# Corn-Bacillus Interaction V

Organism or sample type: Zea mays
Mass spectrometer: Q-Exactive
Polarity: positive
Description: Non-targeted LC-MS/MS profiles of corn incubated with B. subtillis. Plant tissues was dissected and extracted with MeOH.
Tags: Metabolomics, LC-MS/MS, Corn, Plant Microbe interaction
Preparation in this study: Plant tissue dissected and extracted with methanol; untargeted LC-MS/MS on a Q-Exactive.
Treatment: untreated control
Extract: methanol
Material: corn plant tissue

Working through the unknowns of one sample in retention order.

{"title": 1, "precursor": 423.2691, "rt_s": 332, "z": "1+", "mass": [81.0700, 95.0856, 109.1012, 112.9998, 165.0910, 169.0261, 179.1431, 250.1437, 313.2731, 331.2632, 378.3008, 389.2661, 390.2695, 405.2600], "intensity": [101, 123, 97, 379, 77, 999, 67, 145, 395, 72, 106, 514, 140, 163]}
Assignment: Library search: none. No confident formula. Mass differences fit H2O to 405.2600. By mass alone: 109.1012 C8H13+, 95.0856 C7H11+, 81.0700 C6H9+.

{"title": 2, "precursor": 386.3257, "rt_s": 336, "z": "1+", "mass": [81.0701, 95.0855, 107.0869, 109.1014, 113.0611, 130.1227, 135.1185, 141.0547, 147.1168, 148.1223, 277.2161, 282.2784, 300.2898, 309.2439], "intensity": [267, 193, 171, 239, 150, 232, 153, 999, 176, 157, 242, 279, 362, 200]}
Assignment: Tentative composition C22H44NO4+. This scan alone may not settle the call. Confidence 0.80.
Annotated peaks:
  309.2439 C19H33O3+ (loss of C3H11NO)
  300.2898 C18H38NO2+ (loss of C4H6O2)
  282.2784 C18H36NO+
  147.1168 C11H15+
  141.0547 C7H9O3+
  130.1227 C7H16NO+
  109.1014 C8H13+
  95.0855 C7H11+
  81.0701 C6H9+

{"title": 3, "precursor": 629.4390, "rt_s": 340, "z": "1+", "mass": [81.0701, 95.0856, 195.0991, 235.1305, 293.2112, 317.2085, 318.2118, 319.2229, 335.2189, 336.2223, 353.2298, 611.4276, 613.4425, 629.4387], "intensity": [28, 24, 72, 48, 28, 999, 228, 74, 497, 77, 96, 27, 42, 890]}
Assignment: C36H62NaO7+; most likely C36H62O7 as [M+Na]+. No structure assigned. Confidence 0.87.
Annotated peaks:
  629.4387 C36H62NaO7+ (precursor)
  353.2298 C18H34NaO5+
  335.2189 C18H32NaO4+
  319.2229 C18H32NaO3+
  317.2085 C18H30NaO3+
  235.1305 C12H20NaO3+
  195.0991 C9H16NaO3+

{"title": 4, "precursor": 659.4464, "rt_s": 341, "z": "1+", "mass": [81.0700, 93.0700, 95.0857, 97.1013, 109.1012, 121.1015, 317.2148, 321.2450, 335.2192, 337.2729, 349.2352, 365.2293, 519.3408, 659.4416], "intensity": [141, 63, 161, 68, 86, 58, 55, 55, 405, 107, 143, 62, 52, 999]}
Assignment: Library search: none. No confident formula. By mass alone: 121.1015 C9H13+, 109.1012 C8H13+, 97.1013 C7H13+, 95.0857 C7H11+, 93.0700 C7H9+, 81.0700 C6H9+.

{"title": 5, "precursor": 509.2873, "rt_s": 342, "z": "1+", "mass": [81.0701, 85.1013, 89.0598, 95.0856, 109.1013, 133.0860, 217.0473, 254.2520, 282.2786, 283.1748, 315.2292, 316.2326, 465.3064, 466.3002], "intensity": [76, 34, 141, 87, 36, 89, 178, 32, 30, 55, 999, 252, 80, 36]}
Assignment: C29H42NaO6+; most likely C29H42O6 as [M+Na]+. No structure assigned. Confidence 0.78.
Annotated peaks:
  315.2292 C19H32NaO2+
  217.0473 C10H10NaO4+
  95.0856 C7H11+
  81.0701 C6H9+

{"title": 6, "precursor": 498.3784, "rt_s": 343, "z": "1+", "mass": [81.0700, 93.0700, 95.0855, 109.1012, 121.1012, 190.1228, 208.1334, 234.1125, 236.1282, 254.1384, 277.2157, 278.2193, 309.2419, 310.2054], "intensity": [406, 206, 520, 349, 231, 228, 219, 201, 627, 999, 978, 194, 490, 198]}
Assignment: Tentative composition C28H52NO6+. Confidence 0.80.
Annotated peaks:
  309.2419 C19H33O3+
  277.2157 C18H29O2+
  254.1384 C13H20NO4+
  236.1282 C13H18NO3+
  234.1125 C13H16NO3+
  208.1334 C12H18NO2+
  190.1228 C12H16NO+
  121.1012 C9H13+
  109.1012 C8H13+
  95.0855 C7H11+
  93.0700 C7H9+
  81.0700 C6H9+

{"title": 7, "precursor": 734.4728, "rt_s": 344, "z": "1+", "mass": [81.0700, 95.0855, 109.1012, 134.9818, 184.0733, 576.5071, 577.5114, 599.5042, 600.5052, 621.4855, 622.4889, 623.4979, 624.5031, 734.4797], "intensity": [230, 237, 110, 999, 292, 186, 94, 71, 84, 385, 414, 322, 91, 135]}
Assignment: Tentative composition C39H70NNaO8P+. This ion alone may not settle the call. Confidence 0.88.
Annotated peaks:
  734.4797 C39H70NNaO8P+ (precursor)
  134.9818 CH5NaO4P+
  109.1012 C8H13+
  95.0855 C7H11+
  81.0700 C6H9+

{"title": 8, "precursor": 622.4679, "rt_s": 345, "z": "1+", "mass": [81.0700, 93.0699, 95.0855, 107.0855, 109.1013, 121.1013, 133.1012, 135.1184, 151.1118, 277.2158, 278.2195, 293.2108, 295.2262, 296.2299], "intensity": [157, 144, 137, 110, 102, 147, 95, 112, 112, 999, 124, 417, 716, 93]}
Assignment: C36H64NO7+; most likely C36H60O7 as [M+NH4]+. No structure assigned. Confidence 0.77.
Annotated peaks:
  295.2262 C18H31O3+
  293.2108 C18H29O3+
  277.2158 C18H29O2+
  151.1118 C10H15O+
  133.1012 C10H13+
  121.1013 C9H13+
  109.1013 C8H13+
  107.0855 C8H11+
  95.0855 C7H11+
  93.0699 C7H9+
  81.0700 C6H9+

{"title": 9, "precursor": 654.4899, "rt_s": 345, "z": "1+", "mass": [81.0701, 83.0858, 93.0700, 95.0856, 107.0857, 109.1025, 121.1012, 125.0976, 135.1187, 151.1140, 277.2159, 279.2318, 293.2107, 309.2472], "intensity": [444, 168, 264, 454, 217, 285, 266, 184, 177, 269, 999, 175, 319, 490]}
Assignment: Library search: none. No confident formula. By mass alone: 121.1012 C9H13+, 107.0857 C8H11+, 95.0856 C7H11+, 93.0700 C7H9+, 83.0858 C6H11+, 81.0701 C6H9+.

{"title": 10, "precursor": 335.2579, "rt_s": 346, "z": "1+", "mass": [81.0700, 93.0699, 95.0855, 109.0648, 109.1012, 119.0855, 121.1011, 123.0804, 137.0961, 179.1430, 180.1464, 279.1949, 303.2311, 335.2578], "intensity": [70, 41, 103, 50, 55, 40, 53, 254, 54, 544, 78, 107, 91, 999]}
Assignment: Ion formula C21H35O3+; adduct and structure open. This scan alone may not settle the call. Confidence 0.98.
Annotated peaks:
  335.2578 C21H35O3+ (precursor)
  303.2311 C20H31O2+ (loss of CH4O)
  279.1949 C17H27O3+ (loss of C4H8)
  179.1430 C12H19O+
  137.0961 C9H13O+
  123.0804 C8H11O+
  121.1011 C9H13+
  119.0855 C9H11+
  109.1012 C8H13+
  109.0648 C7H9O+
  95.0855 C7H11+
  93.0699 C7H9+
  81.0700 C6H9+

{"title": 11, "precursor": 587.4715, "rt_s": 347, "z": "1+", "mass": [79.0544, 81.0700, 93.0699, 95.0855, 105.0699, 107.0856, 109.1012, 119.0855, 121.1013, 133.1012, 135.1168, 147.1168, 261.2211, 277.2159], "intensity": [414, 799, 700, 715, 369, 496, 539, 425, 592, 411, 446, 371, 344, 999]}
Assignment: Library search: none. No confident formula. By mass alone: 147.1168 C11H15+, 135.1168 C10H15+, 133.1012 C10H13+, 121.1013 C9H13+, 119.0855 C9H11+, 109.1012 C8H13+, 107.0856 C8H11+, 105.0699 C8H9+, 95.0855 C7H11+, 93.0699 C7H9+, 81.0700 C6H9+, 79.0544 C6H7+.

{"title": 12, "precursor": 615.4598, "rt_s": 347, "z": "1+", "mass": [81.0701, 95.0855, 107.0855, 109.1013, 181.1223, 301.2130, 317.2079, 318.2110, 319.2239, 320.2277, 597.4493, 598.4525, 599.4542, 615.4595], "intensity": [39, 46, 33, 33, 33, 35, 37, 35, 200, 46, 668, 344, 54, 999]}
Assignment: C36H64NaO6+; most likely C36H64O6 as [M+Na]+. No structure assigned. Confidence 0.80.
Annotated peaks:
  615.4595 C36H64NaO6+ (precursor)
  597.4493 C36H62NaO5+ (loss of H2O)
  319.2239 C18H32NaO3+
  317.2079 C18H30NaO3+
  301.2130 C18H30NaO2+
  181.1223 C11H17O2+
  109.1013 C8H13+
  107.0855 C8H11+
  95.0855 C7H11+
  81.0701 C6H9+

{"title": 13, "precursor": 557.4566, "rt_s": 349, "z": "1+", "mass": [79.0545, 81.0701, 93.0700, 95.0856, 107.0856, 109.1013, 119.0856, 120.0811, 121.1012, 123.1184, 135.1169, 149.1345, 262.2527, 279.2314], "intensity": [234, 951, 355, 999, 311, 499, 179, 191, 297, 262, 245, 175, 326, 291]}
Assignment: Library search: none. No confident formula. By mass alone: 135.1169 C10H15+, 121.1012 C9H13+, 120.0811 C8H10N+, 119.0856 C9H11+, 109.1013 C8H13+, 107.0856 C8H11+, 95.0856 C7H11+, 93.0700 C7H9+, 81.0701 C6H9+, 79.0545 C6H7+. Commonly read as 120.0811 (phenylalanine immonium), though other structures fit.

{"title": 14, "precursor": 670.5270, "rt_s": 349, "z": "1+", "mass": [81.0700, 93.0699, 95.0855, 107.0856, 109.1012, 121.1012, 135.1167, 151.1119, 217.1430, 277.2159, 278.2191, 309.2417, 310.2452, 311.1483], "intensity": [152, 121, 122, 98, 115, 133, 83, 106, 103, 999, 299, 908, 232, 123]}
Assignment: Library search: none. No confident formula. By mass alone: 135.1167 C10H15+, 121.1012 C9H13+, 109.1012 C8H13+, 107.0856 C8H11+, 95.0855 C7H11+, 93.0699 C7H9+, 81.0700 C6H9+.

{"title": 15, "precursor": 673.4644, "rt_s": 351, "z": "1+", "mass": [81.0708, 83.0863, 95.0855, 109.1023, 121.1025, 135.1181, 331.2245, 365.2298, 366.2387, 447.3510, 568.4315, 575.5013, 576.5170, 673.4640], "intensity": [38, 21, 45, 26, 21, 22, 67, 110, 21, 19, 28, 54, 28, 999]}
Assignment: Tentative composition C38H66NaO8+. Confidence 0.66.
Annotated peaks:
  673.4640 C38H66NaO8+ (precursor)
  365.2298 C19H34NaO5+
  331.2245 C19H32NaO3+
  95.0855 C7H11+
  83.0863 C6H11+
  81.0708 C6H9+

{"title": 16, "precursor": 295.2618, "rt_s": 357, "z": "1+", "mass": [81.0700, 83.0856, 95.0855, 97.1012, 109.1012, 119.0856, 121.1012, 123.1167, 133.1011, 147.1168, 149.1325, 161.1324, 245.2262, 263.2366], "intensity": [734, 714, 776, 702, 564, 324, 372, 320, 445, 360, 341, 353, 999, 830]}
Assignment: C19H35O2+; most likely C19H34O2 as [M+H]+. No structure assigned. Confidence 0.83.
Annotated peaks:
  263.2366 C18H31O+ (loss of CH4O)
  245.2262 C18H29+ (loss of CH6O2)
  161.1324 C12H17+
  149.1325 C11H17+
  147.1168 C11H15+
  133.1011 C10H13+
  123.1167 C9H15+
  121.1012 C9H13+
  119.0856 C9H11+
  109.1012 C8H13+
  97.1012 C7H13+
  95.0855 C7H11+
  83.0856 C6H11+
  81.0700 C6H9+

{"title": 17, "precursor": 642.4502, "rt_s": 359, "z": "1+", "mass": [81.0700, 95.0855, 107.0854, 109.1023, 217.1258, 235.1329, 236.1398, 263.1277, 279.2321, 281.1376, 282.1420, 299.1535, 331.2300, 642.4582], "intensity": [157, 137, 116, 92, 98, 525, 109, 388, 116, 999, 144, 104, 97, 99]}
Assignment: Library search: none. No confident formula. By mass alone: 107.0854 C8H11+, 95.0855 C7H11+, 81.0700 C6H9+.

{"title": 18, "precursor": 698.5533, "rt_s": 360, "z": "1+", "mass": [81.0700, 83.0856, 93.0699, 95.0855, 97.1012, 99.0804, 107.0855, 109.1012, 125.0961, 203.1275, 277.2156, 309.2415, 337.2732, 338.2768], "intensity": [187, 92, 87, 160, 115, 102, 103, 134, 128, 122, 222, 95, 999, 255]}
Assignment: C40H76NO8+; most likely C40H72O8 as [M+NH4]+. No structure assigned. Confidence 0.70.
Annotated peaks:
  337.2732 C21H37O3+
  309.2415 C19H33O3+
  277.2156 C18H29O2+
  203.1275 C10H19O4+
  125.0961 C8H13O+
  109.1012 C8H13+
  107.0855 C8H11+
  99.0804 C6H11O+
  97.1012 C7H13+
  95.0855 C7H11+
  93.0699 C7H9+
  83.0856 C6H11+
  81.0700 C6H9+

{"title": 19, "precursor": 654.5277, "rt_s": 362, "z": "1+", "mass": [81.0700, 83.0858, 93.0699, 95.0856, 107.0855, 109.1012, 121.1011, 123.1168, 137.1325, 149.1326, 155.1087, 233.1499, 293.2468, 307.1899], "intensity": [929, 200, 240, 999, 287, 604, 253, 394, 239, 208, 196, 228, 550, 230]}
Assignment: C38H72NO7+; most likely C38H68O7 as [M+NH4]+. No structure assigned. Confidence 0.75.
Annotated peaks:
  307.1899 C18H27O4+
  293.2468 C19H33O2+
  149.1326 C11H17+
  137.1325 C10H17+
  123.1168 C9H15+
  121.1011 C9H13+
  109.1012 C8H13+
  107.0855 C8H11+
  95.0856 C7H11+
  93.0699 C7H9+
  83.0858 C6H11+
  81.0700 C6H9+

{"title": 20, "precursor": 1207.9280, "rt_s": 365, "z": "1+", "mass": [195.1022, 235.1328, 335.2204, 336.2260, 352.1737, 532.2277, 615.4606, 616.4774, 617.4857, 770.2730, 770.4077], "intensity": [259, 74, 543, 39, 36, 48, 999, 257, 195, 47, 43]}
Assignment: Ion formula C72H128NaO12+; adduct and structure open. This ion alone may not settle the call. Much of the strong signal is not assigned to this ion.

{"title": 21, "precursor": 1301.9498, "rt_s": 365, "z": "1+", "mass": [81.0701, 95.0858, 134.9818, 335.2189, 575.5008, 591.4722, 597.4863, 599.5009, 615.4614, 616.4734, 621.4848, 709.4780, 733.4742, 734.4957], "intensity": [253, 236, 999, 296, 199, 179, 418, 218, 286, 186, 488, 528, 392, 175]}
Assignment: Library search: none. No confident formula. By mass alone: 95.0858 C7H11+, 81.0701 C6H9+.

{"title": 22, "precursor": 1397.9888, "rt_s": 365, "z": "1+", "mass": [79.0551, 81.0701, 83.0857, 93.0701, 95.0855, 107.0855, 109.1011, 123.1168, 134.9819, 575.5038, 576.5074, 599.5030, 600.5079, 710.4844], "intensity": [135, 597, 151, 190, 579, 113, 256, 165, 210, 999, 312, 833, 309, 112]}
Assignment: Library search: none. No confident formula. By mass alone: 123.1168 C9H15+, 109.1011 C8H13+, 107.0855 C8H11+, 95.0855 C7H11+, 93.0701 C7H9+, 83.0857 C6H11+, 81.0701 C6H9+, 79.0551 C6H7+.

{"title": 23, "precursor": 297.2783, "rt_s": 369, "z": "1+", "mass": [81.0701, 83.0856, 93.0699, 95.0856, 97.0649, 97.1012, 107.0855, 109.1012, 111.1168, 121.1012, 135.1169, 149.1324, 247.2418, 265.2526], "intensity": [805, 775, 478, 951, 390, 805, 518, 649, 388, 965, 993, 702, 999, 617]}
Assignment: C19H37O2+; most likely C19H36O2 as [M+H]+. No structure assigned. Class: Fatty Acyls. Confidence 0.84.
Annotated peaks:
  265.2526 C18H33O+ (loss of CH4O)
  247.2418 C18H31+ (loss of CH6O2)
  149.1324 C11H17+
  135.1169 C10H15+
  121.1012 C9H13+
  111.1168 C8H15+
  109.1012 C8H13+
  107.0855 C8H11+
  97.1012 C7H13+
  97.0649 C6H9O+
  95.0856 C7H11+
  93.0699 C7H9+
  83.0856 C6H11+
  81.0701 C6H9+

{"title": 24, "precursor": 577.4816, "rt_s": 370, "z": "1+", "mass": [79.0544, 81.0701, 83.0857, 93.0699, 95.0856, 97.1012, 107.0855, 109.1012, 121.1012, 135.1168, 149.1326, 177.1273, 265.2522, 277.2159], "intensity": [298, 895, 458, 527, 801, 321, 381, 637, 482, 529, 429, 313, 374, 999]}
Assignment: Tentative composition C36H65O5+. This scan alone may not settle the call. Confidence 0.85.
Annotated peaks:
  277.2159 C18H29O2+
  265.2522 C18H33O+
  177.1273 C12H17O+
  149.1326 C11H17+
  135.1168 C10H15+
  121.1012 C9H13+
  109.1012 C8H13+
  107.0855 C8H11+
  97.1012 C7H13+
  95.0856 C7H11+
  93.0699 C7H9+
  83.0857 C6H11+
  81.0701 C6H9+
  79.0544 C6H7+

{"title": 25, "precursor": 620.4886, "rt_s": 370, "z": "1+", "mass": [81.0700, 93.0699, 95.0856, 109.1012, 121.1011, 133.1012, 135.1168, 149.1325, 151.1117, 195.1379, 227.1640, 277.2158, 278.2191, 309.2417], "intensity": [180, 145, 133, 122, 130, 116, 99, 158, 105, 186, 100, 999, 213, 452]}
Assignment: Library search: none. Formula candidates: C37H66NO6+ (score 0.62, explains 90%). Under C37H66NO6+: fragment formulas: 309.2417 C19H33O3+, 277.2158 C18H29O2+, 227.1640 C13H23O3+, 195.1379 C12H19O2+, 151.1117 C10H15O+, 149.1325 C11H17+, 135.1168 C10H15+, 133.1012 C10H13+, 121.1011 C9H13+, 109.1012 C8H13+, 95.0856 C7H11+, 93.0699 C7H9+, 81.0700 C6H9+.

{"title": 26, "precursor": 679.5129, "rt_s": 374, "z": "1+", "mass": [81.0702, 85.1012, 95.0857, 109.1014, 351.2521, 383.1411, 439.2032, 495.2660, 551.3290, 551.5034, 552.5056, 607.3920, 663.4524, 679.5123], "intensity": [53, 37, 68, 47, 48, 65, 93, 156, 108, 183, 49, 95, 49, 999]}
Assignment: Tentative composition C38H72NaO8+. This ion alone may not settle the call.

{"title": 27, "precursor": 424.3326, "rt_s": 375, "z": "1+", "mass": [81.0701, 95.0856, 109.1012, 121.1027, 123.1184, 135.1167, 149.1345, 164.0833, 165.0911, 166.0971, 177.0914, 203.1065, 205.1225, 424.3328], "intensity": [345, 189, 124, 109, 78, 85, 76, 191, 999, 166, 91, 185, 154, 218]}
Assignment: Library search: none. No confident formula. By mass alone: 135.1167 C10H15+, 109.1012 C8H13+, 95.0856 C7H11+, 81.0701 C6H9+.

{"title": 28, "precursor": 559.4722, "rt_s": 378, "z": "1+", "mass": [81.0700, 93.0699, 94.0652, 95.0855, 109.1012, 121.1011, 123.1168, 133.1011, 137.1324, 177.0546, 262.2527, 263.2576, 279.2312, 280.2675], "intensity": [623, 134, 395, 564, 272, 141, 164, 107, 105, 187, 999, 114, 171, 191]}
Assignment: Tentative composition C36H63O4+. This scan alone may not settle the call. Confidence 0.80.
Annotated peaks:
  279.2312 C18H31O2+
  177.0546 C10H9O3+
  137.1324 C10H17+
  133.1011 C10H13+
  123.1168 C9H15+
  121.1011 C9H13+
  109.1012 C8H13+
  95.0855 C7H11+
  93.0699 C7H9+
  81.0700 C6H9+

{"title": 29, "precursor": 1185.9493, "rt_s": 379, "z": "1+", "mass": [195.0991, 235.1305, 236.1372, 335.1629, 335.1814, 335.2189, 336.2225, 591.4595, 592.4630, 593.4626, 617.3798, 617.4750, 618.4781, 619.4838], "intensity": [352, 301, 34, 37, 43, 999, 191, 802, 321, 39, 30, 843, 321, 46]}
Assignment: Tentative composition C72H129O12+. This ion alone may not settle the call. Much of the strong signal is not assigned to this ion.
